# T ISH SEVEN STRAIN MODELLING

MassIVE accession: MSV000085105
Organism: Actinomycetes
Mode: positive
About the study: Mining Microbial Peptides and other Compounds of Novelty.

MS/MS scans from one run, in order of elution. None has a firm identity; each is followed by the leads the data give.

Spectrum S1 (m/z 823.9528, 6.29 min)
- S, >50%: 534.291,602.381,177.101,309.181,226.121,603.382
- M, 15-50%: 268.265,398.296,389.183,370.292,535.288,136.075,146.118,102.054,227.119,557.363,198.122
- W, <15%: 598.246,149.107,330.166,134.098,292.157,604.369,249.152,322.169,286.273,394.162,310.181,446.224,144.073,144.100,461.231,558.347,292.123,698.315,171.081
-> Small ions: 146.118 C7H16NO2+, 102.054 C4H8NO2+.

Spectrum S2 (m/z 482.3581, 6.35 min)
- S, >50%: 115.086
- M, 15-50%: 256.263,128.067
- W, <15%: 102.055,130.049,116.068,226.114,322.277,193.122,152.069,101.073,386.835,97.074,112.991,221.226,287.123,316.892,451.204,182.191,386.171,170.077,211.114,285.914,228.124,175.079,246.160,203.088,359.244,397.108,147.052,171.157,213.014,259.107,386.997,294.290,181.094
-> C26H48N3O5+; most likely C26H47N3O5 as [M+H]+. No structure assigned. This scan alone may not settle the call.
Candidates for C26H47N3O5 [M+H]+, with the chance of each: CCCCCCCCCCCCCCCC(=O)NC(CCC(=O)O)C(=O)NC1CCCNC1=O (in silico): 10%; something else: 90%
Peak assignments: m/z 256.263 C16H34NO+; m/z 228.124 C11H18NO4+; m/z 221.226 C16H29+; m/z 193.122 C12H17O2+; m/z 182.191 C12H24N+; m/z 170.077 C3H12N3O5+; m/z 152.069 C8H10NO2+; m/z 130.049 C5H8NO3+; m/z 115.086 C5H11N2O+; m/z 102.055 C4H8NO2+

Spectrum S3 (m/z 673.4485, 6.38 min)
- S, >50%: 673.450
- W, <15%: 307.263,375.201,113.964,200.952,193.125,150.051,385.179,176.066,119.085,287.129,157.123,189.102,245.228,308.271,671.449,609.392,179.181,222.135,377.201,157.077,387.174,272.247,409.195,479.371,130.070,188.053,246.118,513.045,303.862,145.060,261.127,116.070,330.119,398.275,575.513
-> Small ions: 145.060 C5H9N2O3+, 116.070 C5H10NO2+.

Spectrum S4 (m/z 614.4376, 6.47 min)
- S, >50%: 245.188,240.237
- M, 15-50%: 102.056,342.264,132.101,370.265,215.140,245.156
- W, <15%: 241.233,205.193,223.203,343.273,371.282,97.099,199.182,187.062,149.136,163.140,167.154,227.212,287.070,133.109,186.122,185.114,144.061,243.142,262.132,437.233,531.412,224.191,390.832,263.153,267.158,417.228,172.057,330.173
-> Ion formula probably C32H60N3O8+.
Peak assignments: m/z 342.264 C19H36NO4+; m/z 267.158 C15H23O4+; m/z 263.153 C18H19N2+; m/z 262.132 C17H16N3+; m/z 227.212 C13H27N2O+; m/z 205.193 C15H25+; m/z 199.182 C11H23N2O+; m/z 167.154 C10H19N2+; m/z 132.101 C6H14NO2+; m/z 102.056 C4H8NO2+

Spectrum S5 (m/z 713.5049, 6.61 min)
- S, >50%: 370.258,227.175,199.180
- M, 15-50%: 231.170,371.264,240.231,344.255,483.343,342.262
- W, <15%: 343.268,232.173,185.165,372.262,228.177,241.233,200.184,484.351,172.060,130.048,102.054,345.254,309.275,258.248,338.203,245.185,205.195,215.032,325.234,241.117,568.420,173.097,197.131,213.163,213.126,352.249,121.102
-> Ion formula probably C37H69N4O9+.
Candidates for C37H68N4O9 [M+H]+, with the chance of each: Gageotetrin C, CCC(C)CC(C)CCCCC(O)CC(=O)NC(CCC(=O)O)C(=O)NC(CC(C)C)C(=O)NC(CC(C)C)C(=O)NC(CC(C)C)C(=O)O: 15%; something else: 85%
Peak assignments: m/z 483.343 C26H47N2O6+; m/z 370.258 C20H36NO5+; m/z 345.254 C21H33N2O2+; m/z 343.268 C17H35N4O3+; m/z 342.262 C19H36NO4+; m/z 240.231 C15H30NO+; m/z 231.170 C11H23N2O3+; m/z 227.175 C12H23N2O2+; m/z 199.180 C11H23N2O+; m/z 185.165 C10H21N2O+; m/z 172.060 C7H10NO4+; m/z 102.054 C4H8NO2+

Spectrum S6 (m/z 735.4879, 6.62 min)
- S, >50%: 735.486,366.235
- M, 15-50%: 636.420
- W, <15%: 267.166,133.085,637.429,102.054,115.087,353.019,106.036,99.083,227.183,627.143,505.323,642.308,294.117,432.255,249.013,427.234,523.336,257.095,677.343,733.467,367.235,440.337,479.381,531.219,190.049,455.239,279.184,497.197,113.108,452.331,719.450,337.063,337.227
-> Ion formula probably C37H68N4NaO9+. Another ion of the same compound would help confirm this.
Peak assignments: m/z 735.486 precursor; m/z 719.450 C36H64N4NaO9+ (loss of CH4); m/z 440.337 C25H46NO5+; m/z 427.234 C22H35O8+; m/z 337.227 C22H29N2O+; m/z 227.183 C9H24N4NaO+; m/z 190.049 C10H8NO3+; m/z 115.087 C5H11N2O+; m/z 113.108 C6H13N2+; m/z 106.036 C3H5N3Na+; m/z 102.054 C4H8NO2+

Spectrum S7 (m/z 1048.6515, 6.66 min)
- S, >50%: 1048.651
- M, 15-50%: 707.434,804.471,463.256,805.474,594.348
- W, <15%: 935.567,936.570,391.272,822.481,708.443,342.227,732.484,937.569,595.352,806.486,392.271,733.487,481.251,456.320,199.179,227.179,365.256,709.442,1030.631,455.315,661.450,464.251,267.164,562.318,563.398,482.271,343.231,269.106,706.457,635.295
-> [M+Na]+ of C51H91N7O14; a weak lead is CC(C)CCCCCCCC(O)CC(=O)NC(CCC(=O)O)C(=O)NC(CC(C)C)C(=O)NC(CC(C)C)C(=O)NC(C(=O)NC(CC(=O)O)C(=O)NC(CC(C)C)C(=O)NC(CC(C)C)C(=O)O)C(C)C or something close to it. Likely class: Carboxylic acids and derivatives. Another ion of the same compound would help confirm this.
Peak assignments: m/z 1048.651 precursor; m/z 1030.631 C51H89N7NaO13+ (loss of H2O); m/z 227.179 C17H23+; m/z 199.179 C11H23N2O+

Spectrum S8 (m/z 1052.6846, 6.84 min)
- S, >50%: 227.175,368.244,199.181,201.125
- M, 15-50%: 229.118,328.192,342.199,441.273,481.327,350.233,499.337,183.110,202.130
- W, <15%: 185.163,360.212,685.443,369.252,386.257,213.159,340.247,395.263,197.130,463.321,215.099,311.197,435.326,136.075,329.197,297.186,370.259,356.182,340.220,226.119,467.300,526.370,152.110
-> Ion formula probably C53H94N7O14+.
Peak assignments: m/z 369.252 C23H33N2O2+; m/z 227.175 C12H23N2O2+; m/z 215.099 C4H15N4O6+; m/z 213.159 C11H21N2O2+; m/z 199.181 C11H23N2O+; m/z 136.075 C8H10NO+
